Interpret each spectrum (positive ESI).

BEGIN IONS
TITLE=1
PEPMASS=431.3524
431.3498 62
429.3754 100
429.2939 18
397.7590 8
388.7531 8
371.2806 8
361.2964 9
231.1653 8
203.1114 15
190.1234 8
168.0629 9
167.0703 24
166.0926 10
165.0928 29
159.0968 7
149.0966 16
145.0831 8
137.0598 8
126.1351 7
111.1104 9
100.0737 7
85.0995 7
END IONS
Ion formula probably C28H47O3+. This scan alone may not settle the call. RT = 759 s

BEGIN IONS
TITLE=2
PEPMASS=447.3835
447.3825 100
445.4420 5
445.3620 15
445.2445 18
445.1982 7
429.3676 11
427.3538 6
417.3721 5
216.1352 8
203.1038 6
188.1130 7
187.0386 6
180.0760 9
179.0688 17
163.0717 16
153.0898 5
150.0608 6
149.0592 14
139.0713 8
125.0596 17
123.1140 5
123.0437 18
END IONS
Ion formula probably C29H51O3+. RT = 745 s

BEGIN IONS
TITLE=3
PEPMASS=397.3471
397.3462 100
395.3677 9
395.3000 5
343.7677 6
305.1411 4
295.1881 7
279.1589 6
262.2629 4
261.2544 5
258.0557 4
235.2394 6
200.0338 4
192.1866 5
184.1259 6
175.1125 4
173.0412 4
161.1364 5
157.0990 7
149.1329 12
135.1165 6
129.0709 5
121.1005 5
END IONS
Ion formula probably C28H45O+. This scan alone may not settle the call. RT = 787 s

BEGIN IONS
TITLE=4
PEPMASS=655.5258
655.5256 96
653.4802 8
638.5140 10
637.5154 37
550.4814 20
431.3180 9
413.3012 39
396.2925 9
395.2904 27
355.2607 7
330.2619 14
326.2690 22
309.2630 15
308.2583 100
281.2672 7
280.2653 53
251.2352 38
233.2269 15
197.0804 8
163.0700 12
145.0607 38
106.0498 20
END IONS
C37H71N2O7+; most likely C37H70N2O7 as [M+H]+. No structure assigned. RT = 793 s.
Annotated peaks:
106.0498 C3H8NO3+
145.0607 C5H9N2O3+
197.0804 C10H13O4+
233.2269 C17H29+
308.2583 C19H34NO2+
326.2690 C19H36NO3+
395.2904 C22H39N2O4+
413.3012 C22H41N2O5+
550.4814 C34H64NO4+
637.5154 C37H69N2O6+ (H2O lost)
655.5256 C37H71N2O7+ precursor
Ranked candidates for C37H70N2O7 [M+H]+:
CC(C)CCCCCCCCCCCC(=O)OC(CCCCCCCCCCCC(C)C)CC(=O)NCC(=O)NC(CO)C(=O)O, p=30%
NAGlySer 15:0/17:0, CCCCCCCCCCCCCCC(=O)OC(CCCCCCCC)CCCCCCCC(=O)NCC(=O)NC(CO)C(=O)O, p=5%
none of these, p=65%

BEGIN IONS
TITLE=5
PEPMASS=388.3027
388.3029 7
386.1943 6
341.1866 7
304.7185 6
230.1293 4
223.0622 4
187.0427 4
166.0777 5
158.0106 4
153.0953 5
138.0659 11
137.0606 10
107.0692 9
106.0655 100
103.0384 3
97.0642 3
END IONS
Small ions: 138.0659 C6H8N3O+, 106.0655 C7H8N+. No formula scored well. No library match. RT = 770 s

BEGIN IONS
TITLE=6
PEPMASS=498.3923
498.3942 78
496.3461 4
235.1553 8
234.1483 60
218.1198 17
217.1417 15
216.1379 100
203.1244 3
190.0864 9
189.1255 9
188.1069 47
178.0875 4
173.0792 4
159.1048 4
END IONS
Ion formula probably C32H52NO3+. RT = 789 s.
Annotated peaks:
188.1069 C12H14NO+
190.0864 C11H12NO2+
216.1379 C14H18NO+
234.1483 C14H20NO2+
498.3942 C32H52NO3+ precursor

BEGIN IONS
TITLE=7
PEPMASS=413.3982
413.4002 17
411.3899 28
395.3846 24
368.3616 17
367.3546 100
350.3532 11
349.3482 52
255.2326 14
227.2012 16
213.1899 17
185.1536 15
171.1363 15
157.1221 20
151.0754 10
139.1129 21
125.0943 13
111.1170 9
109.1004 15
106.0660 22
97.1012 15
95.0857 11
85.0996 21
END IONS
Ion formula probably C26H53O3+. RT = 774 s

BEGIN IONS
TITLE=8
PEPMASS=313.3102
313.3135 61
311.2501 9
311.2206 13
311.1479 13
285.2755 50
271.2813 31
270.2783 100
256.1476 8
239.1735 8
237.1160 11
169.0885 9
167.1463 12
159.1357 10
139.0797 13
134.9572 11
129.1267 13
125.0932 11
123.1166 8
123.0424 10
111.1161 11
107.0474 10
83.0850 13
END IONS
Small ions: 83.0850 C6H11+. No formula scored well. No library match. RT = 782 s

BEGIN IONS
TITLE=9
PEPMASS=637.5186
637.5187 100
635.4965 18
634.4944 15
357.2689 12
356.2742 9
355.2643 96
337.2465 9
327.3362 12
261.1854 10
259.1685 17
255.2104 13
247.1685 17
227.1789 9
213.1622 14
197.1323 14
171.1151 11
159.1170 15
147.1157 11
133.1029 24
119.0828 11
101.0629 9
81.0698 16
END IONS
Ion formula probably C42H69O4+. RT = 798 s.
Annotated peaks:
81.0698 C6H9+
159.1170 C12H15+
197.1323 C15H17+
227.1789 C17H23+
247.1685 C16H23O2+
255.2104 C19H27+
259.1685 C17H23O2+
261.1854 C17H25O2+
355.2643 C24H35O2+
637.5187 C42H69O4+ precursor

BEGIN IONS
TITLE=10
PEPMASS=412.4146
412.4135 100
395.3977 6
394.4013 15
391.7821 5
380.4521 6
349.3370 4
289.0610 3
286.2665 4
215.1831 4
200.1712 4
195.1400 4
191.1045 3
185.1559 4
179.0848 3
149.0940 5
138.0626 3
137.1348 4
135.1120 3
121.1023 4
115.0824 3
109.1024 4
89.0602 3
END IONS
Ion formula probably C26H54NO2+. RT = 766 s

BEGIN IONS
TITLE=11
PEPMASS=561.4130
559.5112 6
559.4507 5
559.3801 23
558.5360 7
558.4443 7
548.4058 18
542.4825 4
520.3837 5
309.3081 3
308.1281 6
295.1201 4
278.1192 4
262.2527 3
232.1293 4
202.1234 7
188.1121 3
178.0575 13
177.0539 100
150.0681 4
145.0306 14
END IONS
C34H57O6+; most likely C34H56O6 as [M+H]+. No structure assigned. This scan alone may not settle the call. RT = 780 s.
Annotated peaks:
177.0539 C10H9O3+
548.4058 C33H56O6+•
Ranked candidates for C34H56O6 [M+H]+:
COc1cc(C=CC(=O)OCCCCCCCCCCCCCCCCCCCCCCCC(=O)O)ccc1O (in silico), p=12%
none of these, p=88%

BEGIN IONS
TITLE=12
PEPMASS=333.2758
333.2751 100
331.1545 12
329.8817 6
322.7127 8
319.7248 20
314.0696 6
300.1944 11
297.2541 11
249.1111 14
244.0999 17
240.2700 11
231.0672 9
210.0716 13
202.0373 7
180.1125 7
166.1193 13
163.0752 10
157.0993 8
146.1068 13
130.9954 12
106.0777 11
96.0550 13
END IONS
Composition C20H38NaO2+; not identified further. This ion alone may not settle the call. RT = 743 s

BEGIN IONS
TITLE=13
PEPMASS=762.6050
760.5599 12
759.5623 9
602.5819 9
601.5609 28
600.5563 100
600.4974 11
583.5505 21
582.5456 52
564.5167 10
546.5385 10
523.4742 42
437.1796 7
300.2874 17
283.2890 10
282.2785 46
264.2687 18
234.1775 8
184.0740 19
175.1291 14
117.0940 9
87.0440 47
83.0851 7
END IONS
Small ions: 87.0440 C4H7O2+, 83.0851 C6H11+. No formula scored well. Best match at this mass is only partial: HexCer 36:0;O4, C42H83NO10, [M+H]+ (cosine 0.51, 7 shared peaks). RT = 763 s

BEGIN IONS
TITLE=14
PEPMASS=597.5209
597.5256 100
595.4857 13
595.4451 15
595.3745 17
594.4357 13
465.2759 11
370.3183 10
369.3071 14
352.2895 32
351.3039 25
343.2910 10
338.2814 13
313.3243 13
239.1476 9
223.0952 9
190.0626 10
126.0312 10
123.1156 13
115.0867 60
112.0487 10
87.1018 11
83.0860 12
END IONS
Small ions: 115.0867 C5H11N2O+, 83.0860 C6H11+. No formula scored well. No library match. RT = 748 s

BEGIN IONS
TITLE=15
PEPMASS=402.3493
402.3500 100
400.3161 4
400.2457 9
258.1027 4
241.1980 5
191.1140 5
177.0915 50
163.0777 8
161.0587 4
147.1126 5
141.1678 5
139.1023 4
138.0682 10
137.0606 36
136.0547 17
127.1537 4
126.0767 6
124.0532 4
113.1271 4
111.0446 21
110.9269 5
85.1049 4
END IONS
Small ions: 147.1126 C6H15N2O2+, 111.0446 C6H7O2+. No formula scored well. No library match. RT = 772 s

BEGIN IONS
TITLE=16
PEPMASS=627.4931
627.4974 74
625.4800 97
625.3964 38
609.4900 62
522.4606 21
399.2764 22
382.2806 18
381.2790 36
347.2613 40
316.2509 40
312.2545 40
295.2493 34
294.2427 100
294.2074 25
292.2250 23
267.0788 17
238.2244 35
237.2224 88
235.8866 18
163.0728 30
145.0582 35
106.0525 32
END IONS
Ion formula probably C35H67N2O7+. RT = 763 s

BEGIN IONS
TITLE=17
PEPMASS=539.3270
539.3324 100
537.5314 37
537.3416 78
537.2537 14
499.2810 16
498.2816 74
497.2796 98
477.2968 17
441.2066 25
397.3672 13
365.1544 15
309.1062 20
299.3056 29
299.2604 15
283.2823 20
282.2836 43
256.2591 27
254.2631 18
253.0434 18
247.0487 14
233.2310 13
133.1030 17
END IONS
Precursor loses C3H6 to 497.2796. No formula scored well. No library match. RT = 751 s

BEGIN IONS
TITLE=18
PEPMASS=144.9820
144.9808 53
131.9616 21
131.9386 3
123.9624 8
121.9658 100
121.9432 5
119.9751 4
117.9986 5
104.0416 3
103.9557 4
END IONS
Reads as inorganic or metal-containing ion. RT = 786 s

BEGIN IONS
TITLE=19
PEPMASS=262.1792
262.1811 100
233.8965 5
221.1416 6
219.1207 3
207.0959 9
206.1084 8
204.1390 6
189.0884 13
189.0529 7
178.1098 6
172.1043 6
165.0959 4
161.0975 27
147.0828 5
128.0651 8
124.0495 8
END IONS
Composition C16H24NO2+; not identified further. This scan alone may not settle the call. RT = 780 s

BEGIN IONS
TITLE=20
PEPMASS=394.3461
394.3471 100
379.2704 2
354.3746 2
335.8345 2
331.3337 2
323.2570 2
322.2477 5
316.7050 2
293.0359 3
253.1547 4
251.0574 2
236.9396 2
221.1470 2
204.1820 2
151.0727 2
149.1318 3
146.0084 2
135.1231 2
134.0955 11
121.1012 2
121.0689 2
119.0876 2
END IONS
[M+H]+ of C28H43N, probably DODPA, CC(C)(C)CC(C)(C)c1ccc(Nc2ccc(C(C)(C)CC(C)(C)C)cc2)cc1. RT = 764 s

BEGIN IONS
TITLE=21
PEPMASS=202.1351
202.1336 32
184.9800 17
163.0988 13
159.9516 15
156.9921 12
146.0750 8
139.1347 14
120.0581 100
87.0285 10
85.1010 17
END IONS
Ion formula probably C11H21ClN+. This scan alone may not settle the call. RT = 783 s.
Annotated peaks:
85.1010 C6H13+
120.0581 C5H11ClN+ (C6H10 lost)
202.1336 C11H21ClN+ precursor

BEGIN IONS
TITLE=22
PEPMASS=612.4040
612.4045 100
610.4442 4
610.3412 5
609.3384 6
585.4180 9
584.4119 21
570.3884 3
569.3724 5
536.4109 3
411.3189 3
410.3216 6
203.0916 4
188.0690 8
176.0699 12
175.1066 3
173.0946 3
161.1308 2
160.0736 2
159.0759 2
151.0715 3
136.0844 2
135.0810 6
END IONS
Small ions: 159.0759 C6H11N2O3+. No formula scored well. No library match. RT = 789 s

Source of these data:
Species: Mus musculus
MS platform: maXis
Study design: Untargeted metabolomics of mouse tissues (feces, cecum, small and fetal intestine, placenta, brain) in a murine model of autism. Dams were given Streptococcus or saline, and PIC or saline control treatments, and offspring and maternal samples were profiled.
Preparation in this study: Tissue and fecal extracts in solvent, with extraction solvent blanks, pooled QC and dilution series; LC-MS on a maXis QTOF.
Study: CalTech murine model autism study
